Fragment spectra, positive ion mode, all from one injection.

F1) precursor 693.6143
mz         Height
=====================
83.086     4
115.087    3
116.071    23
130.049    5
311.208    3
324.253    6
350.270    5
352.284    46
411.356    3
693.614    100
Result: Tentative composition C42H81N2O5+. The call may need more than this one scan. (p = 0.64). It comes off at 11.9 min.
Assigned peaks: 83.086 C6H11+ | 115.087 C5H11N2O+ | 116.071 C5H10NO2+ | 130.049 C5H8NO3+ | 324.253 C19H34NO3+ | 350.270 C24H34N2+• | 352.284 C21H38NO3+ | 693.614 C42H81N2O5+ (precursor)

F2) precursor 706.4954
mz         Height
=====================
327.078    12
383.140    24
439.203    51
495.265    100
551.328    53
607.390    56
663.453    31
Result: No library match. Ranked ion formulas (unconfirmed): C44H69NO4P+, score 0.15. It comes off at 11.9 min.

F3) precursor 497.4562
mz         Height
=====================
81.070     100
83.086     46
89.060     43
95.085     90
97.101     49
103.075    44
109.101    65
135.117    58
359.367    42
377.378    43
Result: Tentative composition C31H61O4+. (p = 0.67). It comes off at 11.1 min.
Assigned peaks: 81.070 C6H9+ | 83.086 C6H11+ | 95.085 C7H11+ | 97.101 C7H13+ | 103.075 C5H11O2+ | 109.101 C8H13+ | 135.117 C10H15+ | 377.378 C26H49O+

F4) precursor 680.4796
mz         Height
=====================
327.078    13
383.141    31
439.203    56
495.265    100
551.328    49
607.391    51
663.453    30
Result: [M+NH4]+ of C42H63O4P, probably Tris(2,4-di-tert-butylphenyl)phosphate, CC(C)(C)c1ccc(OP(=O)(Oc2ccc(C(C)(C)C)cc2C(C)(C)C)Oc2ccc(C(C)(C)C)cc2C(C)(C)C)c(C(C)(C)C)c1. Class: Organic phosphoric acids and derivatives. (p = 0.84). It comes off at 11.9 min.
Ranked candidates for C42H63O4P [M+NH4]+: Tris(2,4-di-tert-butylphenyl)phosphate, CC(C)(C)c1ccc(OP(=O)(Oc2ccc(C(C)(C)C)cc2C(C)(C)C)Oc2ccc(C(C)(C)C)cc2C(C)(C)C)c(C(C)(C)C)c1 (0.84) | none of these (0.16)
Assigned peaks: 327.078 C18H16O4P+ | 383.141 C22H24O4P+ | 439.203 C26H32O4P+ | 495.265 C30H40O4P+ | 551.328 C34H48O4P+ | 607.391 C38H56O4P+ (loss of C4H11N) | 663.453 C42H64O4P+ (loss of NH3)

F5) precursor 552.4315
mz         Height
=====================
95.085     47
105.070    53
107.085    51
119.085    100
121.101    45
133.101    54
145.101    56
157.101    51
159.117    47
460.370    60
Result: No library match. Ranked ion formulas (unconfirmed): C38H54N3+, score 0.18. Low-mass fragments fit 159.117 C12H15+, 157.101 C12H13+, 145.101 C11H13+, 133.101 C10H13+, 121.101 C9H13+, 119.085 C9H11+, 107.085 C8H11+, 105.070 C8H9+, 95.085 C7H11+. It comes off at 11.2 min.

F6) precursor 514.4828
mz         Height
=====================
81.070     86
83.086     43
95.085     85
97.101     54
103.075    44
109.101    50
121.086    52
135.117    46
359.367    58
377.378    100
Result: Tentative composition C31H64NO4+. (p = 0.81). It comes off at 11.2 min.
Assigned peaks: 81.070 C6H9+ | 83.086 C6H11+ | 95.085 C7H11+ | 97.101 C7H13+ | 103.075 C5H11O2+ | 109.101 C8H13+ | 121.086 C5H13O3+ | 135.117 C10H15+

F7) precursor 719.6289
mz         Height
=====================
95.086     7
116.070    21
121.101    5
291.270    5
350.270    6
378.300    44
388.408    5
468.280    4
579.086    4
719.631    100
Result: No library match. Ranked ion formulas (unconfirmed): C44H83N2O5+, score 0.56. Assuming C44H83N2O5+: assigned ions: 378.300 C23H40NO3+, 121.101 C9H13+, 116.070 C5H10NO2+, 95.086 C7H11+. It comes off at 11.9 min.

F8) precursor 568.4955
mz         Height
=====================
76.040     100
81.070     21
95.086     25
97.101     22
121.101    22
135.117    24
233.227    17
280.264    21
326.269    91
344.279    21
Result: Ion C34H66NO5+, likely [M+H]+ of C34H65NO5; structure open. Class: Carboxylic acids and derivatives. A better scan would help confirm this. (p = 0.84). It comes off at 11.3 min.
Ranked candidates for C34H65NO5 [M+H]+: CC(C)CCCCCCCCCCCC(=O)OC(CCCCCCCCCCCC(C)C)CC(=O)NCC(=O)O (0.39) | none of these (0.61)
Assigned peaks: 76.040 C2H6NO2+ | 81.070 C6H9+ | 95.086 C7H11+ | 97.101 C7H13+ | 121.101 C9H13+ | 135.117 C10H15+ | 233.227 C17H29+ | 280.264 C18H34NO+ | 326.269 C19H36NO3+ | 344.279 C19H38NO4+

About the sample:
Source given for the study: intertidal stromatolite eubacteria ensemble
Instrument: Q Exactive
Preparation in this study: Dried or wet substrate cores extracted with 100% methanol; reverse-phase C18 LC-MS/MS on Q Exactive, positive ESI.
This injection: material: stromatolite substrate core; extract: methanol (100%); setting: Lower of pool; time: day 2; core depth: top; method: C18 reverse phase, positive ESI, Q Exactive
Title: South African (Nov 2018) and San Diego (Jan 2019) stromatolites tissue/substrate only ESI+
